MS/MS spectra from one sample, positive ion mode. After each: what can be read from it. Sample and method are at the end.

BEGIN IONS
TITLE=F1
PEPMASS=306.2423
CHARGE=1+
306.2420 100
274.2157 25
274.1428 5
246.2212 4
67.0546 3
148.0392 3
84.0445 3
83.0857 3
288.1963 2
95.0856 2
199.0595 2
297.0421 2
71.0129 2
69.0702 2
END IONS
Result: Fragments: 274.2157 C18H28NO+, 246.2212 C17H28N+, 84.0445 C4H6NO+, 67.0546 C5H7+. Ion formula probably C19H32NO2+. Retention 5.1 min.

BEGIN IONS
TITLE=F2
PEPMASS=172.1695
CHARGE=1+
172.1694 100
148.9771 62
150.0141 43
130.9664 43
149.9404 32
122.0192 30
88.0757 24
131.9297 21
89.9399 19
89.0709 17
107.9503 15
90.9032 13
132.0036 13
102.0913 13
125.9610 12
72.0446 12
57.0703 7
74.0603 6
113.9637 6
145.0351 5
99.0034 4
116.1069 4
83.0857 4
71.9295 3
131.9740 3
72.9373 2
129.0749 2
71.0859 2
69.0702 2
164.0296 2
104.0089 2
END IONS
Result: Fragment formulas: 102.0913 C5H12NO+, 88.0757 C4H10NO+, 72.0446 C3H6NO+. Ion C10H22NO+, likely [M+H]+ of C10H21NO; structure open. Much of the strong signal is not assigned to this ion. Retention 5.1 min.

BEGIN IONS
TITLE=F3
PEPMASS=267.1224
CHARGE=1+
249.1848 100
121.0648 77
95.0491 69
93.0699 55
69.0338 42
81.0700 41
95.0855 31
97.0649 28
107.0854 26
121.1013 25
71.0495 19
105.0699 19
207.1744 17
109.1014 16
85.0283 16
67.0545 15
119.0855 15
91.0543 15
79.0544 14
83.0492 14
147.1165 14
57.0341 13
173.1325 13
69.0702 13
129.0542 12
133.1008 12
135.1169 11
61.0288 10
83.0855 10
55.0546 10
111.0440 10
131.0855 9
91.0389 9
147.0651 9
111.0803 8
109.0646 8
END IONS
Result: Ion formula probably C14H19O5+. Retention 5.1 min.

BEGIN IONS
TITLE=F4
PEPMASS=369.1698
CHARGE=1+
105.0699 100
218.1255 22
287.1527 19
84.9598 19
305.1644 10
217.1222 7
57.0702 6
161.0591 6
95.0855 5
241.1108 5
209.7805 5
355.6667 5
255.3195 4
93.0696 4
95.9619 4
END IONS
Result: Low-mass fragments fit 105.0699 C8H9+, 95.0855 C7H11+, 57.0702 C4H9+. Retention 5.1 min.

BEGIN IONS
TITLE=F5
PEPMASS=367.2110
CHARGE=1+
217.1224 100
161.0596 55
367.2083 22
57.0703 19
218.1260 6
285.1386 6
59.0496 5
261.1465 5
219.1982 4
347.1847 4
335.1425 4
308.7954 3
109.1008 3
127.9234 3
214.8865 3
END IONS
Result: Ion formula probably C20H31O6+. Another ion of the same compound would help confirm this. Retention 5.1 min.

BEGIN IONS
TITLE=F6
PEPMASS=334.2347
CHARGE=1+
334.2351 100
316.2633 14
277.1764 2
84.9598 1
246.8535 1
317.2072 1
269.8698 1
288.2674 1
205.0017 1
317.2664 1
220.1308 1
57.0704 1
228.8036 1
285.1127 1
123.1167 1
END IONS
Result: Composition C18H33NNaO3+; not identified further. Another ion of the same compound would help confirm this. Retention 5.2 min.

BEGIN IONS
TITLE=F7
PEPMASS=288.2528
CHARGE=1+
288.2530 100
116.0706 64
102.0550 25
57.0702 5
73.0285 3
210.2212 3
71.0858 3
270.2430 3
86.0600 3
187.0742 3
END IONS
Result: [M+H]+ of C16H33NO3; probably 2-(dodecylamino)-3-hydroxybutanoic acid, CCCCCCCCCCCCNC(C(=O)O)C(C)O or a near isomer. Retention 5.2 min.
Possible structures for C16H33NO3 [M+H]+ (probability): 2-(dodecylamino)-3-hydroxybutanoic acid, CCCCCCCCCCCCNC(C(=O)O)C(C)O (0.34); 3-[2-hydroxydodecyl(methyl)amino]propanoic acid, CCCCCCCCCCC(O)CN(C)CCC(=O)O (0.06); something else (0.60)

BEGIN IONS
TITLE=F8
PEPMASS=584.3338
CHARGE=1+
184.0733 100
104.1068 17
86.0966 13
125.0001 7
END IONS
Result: Fragment formulas: 184.0733 C5H15NO4P+, 104.1068 C5H14NO+, 86.0966 C5H12N+. A weak lead: LPC 22:6;O, C30H50NO8P, [M+H]+. Retention 5.2 min.

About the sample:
Source: Mus musculus
Mass spectrometer: Q Exactive
Study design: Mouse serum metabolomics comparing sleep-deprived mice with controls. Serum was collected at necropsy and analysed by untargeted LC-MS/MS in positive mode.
Sample metadata: material: serum; extract: methanol-water (4:1); method: C18 reverse phase, positive mode, Q Exactive; health: healthy; strain: C57BL/6N; treatment: control (no sleep deprivation)
Project: ONR Primary - plasma
